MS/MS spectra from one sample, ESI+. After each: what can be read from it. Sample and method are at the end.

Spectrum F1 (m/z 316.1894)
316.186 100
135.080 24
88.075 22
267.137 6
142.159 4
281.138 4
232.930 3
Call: Formula candidates: C19H26NO3+, score 0.63. The first would be C19H25NO3 as [M+H]+. Assuming C19H26NO3+: fragments: 267.137 C18H19O2+, 142.159 C9H20N+, 135.080 C9H11O+, 88.075 C4H10NO+. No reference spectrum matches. Elutes at 6.1 min.

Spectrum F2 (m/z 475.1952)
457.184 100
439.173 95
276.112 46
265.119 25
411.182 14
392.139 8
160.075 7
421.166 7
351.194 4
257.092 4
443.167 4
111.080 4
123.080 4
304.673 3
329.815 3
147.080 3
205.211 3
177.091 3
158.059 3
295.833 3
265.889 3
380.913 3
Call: Ion C26H27N4O5+, likely [M+H]+ of C26H26N4O5; structure open. (p = 0.79). Elutes at 5.9 min.
Peaks: 160.075 C10H10NO+; 265.119 C16H15N3O+•; 276.112 C17H14N3O+; 351.194 C23H27O3+; 392.139 C25H18N3O2+ (loss of CH9NO3); 439.173 C26H23N4O3+ (loss of 2 H2O); 457.184 C26H25N4O4+ (loss of H2O)

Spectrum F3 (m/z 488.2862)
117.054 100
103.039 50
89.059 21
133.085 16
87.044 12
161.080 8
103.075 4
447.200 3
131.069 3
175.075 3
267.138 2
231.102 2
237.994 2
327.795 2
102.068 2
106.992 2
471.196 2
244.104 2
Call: By mass alone: 161.080 C7H13O4+, 133.085 C6H13O3+, 117.054 C5H9O3+, 103.039 C4H7O3+, 89.059 C4H9O2+, 87.044 C4H7O2+. Often a marker: 133.085 (polyethylene glycol unit), 89.059 (polyethylene glycol unit); isomers are possible. Formula: undetermined. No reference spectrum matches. Elutes at 6.0 min.

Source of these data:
Source given for the study: environmental samples
Mass spectrometer: Q Exactive
This injection: setting: Amazon rain-forest soil; extract: solid phase extraction (PPL), methanol; method: C18 reverse phase, positive mode, Q Exactive; material: soil dissolved organic matter
Data set: Soil DOM
Repository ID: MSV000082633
